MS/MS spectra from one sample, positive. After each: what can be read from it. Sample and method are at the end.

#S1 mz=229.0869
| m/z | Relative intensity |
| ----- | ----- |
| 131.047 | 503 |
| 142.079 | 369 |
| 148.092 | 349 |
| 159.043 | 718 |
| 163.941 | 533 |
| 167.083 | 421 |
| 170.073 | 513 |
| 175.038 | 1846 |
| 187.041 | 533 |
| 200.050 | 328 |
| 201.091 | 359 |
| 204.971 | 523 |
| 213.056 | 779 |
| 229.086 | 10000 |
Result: The ion is C14H13O3+. A better scan would help confirm this. Retention 9.3 min.

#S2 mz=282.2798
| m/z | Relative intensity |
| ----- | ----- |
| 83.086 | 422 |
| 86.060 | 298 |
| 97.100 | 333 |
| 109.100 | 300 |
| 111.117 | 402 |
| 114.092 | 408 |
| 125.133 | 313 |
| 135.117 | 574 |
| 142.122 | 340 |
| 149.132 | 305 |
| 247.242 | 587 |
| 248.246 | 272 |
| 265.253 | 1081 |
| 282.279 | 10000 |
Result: Tentatively the lipid FA 18:1 amide (C18H35NO, [M+H]+). Estimated probability 0.51. Retention 9.4 min.
Fragment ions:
  83.086 C6H11+
  86.060 C4H8NO+
  111.117 C8H15+
  114.092 C6H12NO+
  125.133 C9H17+
  135.117 C10H15+
  142.122 C8H16NO+
  149.132 C11H17+
  247.242 C18H31+ (H2O + NH3 lost)
  265.253 C18H33O+ (NH3 lost)
  282.279 C18H36NO+ precursor

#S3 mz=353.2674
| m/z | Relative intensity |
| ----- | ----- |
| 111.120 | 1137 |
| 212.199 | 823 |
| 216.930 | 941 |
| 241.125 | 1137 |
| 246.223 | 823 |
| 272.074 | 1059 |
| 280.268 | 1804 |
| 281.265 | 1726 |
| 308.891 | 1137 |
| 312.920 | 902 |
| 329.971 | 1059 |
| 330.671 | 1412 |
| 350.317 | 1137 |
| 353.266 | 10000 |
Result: The ion is C19H38NaO4+. This ion alone may not settle the call. Retention 9.4 min.

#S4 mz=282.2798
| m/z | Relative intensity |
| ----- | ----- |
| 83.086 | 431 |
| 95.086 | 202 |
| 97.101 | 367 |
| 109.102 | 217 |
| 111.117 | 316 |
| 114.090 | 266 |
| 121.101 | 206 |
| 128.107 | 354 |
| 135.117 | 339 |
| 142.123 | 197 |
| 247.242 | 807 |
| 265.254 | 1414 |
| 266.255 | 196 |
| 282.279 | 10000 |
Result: C18H36NO+; most likely C18H35NO as [M+H]+. No structure assigned. Class: Fatty Acyls. Estimated probability 0.87. Retention 9.4 min.
Fragment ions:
  83.086 C6H11+
  95.086 C7H11+
  97.101 C7H13+
  109.102 C8H13+
  111.117 C8H15+
  121.101 C9H13+
  128.107 C7H14NO+
  135.117 C10H15+
  142.123 C8H16NO+
  247.242 C18H31+ (H2O + NH3 lost)
  265.254 C18H33O+ (NH3 lost)
  282.279 C18H36NO+ precursor

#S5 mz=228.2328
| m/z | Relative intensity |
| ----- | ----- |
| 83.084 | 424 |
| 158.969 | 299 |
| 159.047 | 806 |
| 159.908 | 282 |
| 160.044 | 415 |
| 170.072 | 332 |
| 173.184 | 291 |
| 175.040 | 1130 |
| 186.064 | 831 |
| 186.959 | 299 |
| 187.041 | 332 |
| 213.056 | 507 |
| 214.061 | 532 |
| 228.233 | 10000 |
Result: Ion formula probably C14H30NO+. A better scan would help confirm this. Retention 9.4 min.

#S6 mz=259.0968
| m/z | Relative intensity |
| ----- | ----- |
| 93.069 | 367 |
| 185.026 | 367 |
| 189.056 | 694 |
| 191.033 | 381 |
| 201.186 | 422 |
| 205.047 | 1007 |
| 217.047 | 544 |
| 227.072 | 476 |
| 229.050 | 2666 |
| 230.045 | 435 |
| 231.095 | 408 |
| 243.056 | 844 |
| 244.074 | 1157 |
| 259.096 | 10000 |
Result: The ion is C15H15O4+. Retention 9.5 min.

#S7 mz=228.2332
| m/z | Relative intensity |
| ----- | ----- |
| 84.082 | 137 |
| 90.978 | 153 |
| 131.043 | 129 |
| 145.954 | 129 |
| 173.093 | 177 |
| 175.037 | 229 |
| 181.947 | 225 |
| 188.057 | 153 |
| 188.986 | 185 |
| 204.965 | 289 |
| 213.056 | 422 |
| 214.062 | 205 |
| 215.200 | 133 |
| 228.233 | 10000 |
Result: Ion formula probably C14H30NO+. A better scan would help confirm this. Retention 9.5 min.

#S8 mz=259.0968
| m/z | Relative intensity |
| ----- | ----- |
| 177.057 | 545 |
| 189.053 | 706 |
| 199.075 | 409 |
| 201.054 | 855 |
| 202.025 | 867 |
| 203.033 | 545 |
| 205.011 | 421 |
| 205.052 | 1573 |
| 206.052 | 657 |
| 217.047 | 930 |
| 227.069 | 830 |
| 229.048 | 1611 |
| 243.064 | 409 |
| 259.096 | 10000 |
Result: The ion is C15H15O4+. A better scan would help confirm this. Retention 9.5 min.

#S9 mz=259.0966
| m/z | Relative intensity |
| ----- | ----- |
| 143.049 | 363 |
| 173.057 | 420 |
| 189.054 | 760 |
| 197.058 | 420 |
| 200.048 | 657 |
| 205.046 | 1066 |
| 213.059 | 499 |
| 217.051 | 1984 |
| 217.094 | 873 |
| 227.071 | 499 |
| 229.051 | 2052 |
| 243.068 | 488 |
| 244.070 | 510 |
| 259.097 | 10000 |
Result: C15H15O4+; most likely C15H14O4 as [M+H]+. No structure assigned. Retention 9.5 min.

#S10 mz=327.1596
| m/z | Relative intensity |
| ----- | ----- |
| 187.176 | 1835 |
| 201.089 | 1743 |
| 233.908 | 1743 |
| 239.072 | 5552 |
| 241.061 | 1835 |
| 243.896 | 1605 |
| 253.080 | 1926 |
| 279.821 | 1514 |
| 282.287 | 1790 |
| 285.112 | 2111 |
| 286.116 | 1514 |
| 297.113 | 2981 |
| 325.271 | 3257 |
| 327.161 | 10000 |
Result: The ion is C20H23O4+. Some main peaks are unassigned, so the spectrum may be mixed. Retention 9.6 min.

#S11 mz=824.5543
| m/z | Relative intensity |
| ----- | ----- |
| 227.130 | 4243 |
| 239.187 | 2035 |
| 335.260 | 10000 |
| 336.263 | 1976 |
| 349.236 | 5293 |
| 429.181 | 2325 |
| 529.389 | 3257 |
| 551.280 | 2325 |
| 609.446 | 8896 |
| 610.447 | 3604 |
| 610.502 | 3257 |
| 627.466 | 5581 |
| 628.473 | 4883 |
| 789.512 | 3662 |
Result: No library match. No confident formula. Retention 9.7 min.

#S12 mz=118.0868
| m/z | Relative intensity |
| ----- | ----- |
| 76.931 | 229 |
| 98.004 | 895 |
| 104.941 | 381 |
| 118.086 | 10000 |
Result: Ion formula probably C5H12NO2+. A better scan would help confirm this. Retention 9.8 min.

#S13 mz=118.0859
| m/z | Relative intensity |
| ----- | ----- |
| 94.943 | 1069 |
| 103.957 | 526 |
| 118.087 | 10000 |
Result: Ion formula probably C5H12NO2+. Retention 9.8 min.

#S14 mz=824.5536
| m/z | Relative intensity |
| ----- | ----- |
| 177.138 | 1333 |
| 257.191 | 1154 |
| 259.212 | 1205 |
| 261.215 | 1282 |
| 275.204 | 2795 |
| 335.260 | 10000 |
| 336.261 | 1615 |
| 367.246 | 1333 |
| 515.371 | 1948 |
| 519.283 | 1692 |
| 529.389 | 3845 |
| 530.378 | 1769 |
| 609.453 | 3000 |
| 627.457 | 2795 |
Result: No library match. No confident formula. Retention 9.8 min.

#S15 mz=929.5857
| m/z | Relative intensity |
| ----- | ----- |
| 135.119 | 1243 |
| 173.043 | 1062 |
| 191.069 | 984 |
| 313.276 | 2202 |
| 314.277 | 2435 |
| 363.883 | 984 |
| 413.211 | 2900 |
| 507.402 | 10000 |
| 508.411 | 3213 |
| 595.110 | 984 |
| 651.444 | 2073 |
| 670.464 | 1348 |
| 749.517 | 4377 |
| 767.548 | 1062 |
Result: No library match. No confident formula. Retention 9.8 min.

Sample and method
Species: Citrus sinensis
Instrument: maXis 4G
Preparation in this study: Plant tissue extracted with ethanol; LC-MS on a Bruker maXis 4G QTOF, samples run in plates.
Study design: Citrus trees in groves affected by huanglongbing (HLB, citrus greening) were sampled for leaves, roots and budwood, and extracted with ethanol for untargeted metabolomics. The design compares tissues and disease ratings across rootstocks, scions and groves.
Health: Unclassified
Strain: Valencia
Hlb disease rating: 2.5
Material: Leaf
Genotype: rootstock: Swingle
Project: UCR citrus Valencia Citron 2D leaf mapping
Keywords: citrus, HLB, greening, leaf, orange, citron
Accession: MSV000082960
